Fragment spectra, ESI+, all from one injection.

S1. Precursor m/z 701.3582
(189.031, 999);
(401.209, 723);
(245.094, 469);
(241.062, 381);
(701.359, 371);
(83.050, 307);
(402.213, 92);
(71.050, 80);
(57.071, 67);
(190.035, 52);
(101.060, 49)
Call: Best ion formula, uncertain: C35H59O10P2+. RT = 4.6 min.
Fragment ions: 57.071: C4H9+ | 71.050: C4H7O+ | 83.050: C5H7O+ | 101.060: C5H9O2+ | 189.031: C7H10O4P+ | 241.062: C11H14O4P+ | 245.094: C11H18O4P+ | 401.209: C20H34O6P+ | 701.359: C35H59O10P2+ (precursor)
Possible structures for C35H58O10P2 [M+H]+ (probability): 0.14 COP(=O)(OCC(CO)(CO)COP(=O)(OC)Oc1ccc(C(C)(C)C)cc1C(C)(C)C)Oc1ccc(C(C)(C)C)cc1C(C)(C)C (in silico) | 0.86 not listed

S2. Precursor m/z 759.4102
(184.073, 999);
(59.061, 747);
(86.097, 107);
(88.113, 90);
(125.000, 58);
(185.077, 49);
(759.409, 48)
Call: Best ion formula, uncertain: C37H65N2O10P2+. Another ion of the same compound would help confirm this. RT = 4.6 min.
Fragment ions: 59.061: C2H7N2+ | 86.097: C5H12N+ | 88.113: C5H14N+ | 184.073: C5H15NO4P+ | 759.409: C37H65N2O10P2+ (precursor)

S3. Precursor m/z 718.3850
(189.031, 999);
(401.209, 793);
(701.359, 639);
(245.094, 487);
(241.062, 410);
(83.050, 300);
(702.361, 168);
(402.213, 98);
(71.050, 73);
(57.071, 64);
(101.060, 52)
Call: C35H62NO10P2+; most likely C35H58O10P2 as [M+NH4]+. No structure assigned. RT = 4.6 min.
Fragment ions: 57.071: C4H9+ | 71.050: C4H7O+ | 83.050: C5H7O+ | 101.060: C5H9O2+ | 189.031: C7H10O4P+ | 241.062: C11H14O4P+ | 245.094: C11H18O4P+ | 401.209: C20H34O6P+ | 701.359: C35H59O10P2+
Possible structures for C35H58O10P2 [M+NH4]+ (probability): 0.13 COP(=O)(OCC(CO)(CO)COP(=O)(OC)Oc1ccc(C(C)(C)C)cc1C(C)(C)C)Oc1ccc(C(C)(C)C)cc1C(C)(C)C (in silico) | 0.87 not listed

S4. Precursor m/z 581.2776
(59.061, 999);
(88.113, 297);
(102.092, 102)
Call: Small ions: 88.113 C5H14N+, 59.061 C2H7N2+. RT = 4.5 min

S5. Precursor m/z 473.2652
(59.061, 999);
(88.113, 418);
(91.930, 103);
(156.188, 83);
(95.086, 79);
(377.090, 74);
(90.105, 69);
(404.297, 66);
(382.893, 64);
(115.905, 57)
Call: Small ions: 95.086 C7H11+, 88.113 C5H14N+, 59.061 C2H7N2+. RT = 4.6 min

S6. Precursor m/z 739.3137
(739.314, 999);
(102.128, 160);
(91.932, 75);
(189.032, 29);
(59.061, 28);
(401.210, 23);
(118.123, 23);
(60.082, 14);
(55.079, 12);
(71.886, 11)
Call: Best ion formula, uncertain: C35H58KO10P2+. Another ion of the same compound would help confirm this. RT = 4.6 min

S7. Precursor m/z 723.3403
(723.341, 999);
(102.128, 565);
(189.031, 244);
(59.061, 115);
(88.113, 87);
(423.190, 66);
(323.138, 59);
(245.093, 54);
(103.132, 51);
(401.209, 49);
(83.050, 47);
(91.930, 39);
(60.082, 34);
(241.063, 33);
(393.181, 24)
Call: Best ion formula, uncertain: C35H58NaO10P2+. Another ion of the same compound would help confirm this. RT = 4.6 min

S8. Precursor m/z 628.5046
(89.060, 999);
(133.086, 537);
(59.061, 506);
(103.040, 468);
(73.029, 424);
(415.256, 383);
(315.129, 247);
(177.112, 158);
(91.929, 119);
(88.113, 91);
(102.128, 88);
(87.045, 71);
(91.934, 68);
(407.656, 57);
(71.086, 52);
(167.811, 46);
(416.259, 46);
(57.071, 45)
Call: Small ions: 103.040 C4H7O3+, 102.128 C6H16N+, 89.060 C4H9O2+, 88.113 C5H14N+, 87.045 C4H7O2+, 73.029 C3H5O2+, 71.086 C5H11+, 59.061 C2H7N2+. RT = 4.6 min

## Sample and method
Source: Homo sapiens
Mass spectrometer: Q-Exactive
Study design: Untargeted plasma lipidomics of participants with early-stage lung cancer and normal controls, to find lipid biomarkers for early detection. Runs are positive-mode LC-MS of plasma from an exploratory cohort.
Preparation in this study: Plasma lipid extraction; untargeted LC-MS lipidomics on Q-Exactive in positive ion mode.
Clinical group: early-stage lung cancer
Method: positive mode LC-MS, Q-Exactive
Material: plasma
Dataset: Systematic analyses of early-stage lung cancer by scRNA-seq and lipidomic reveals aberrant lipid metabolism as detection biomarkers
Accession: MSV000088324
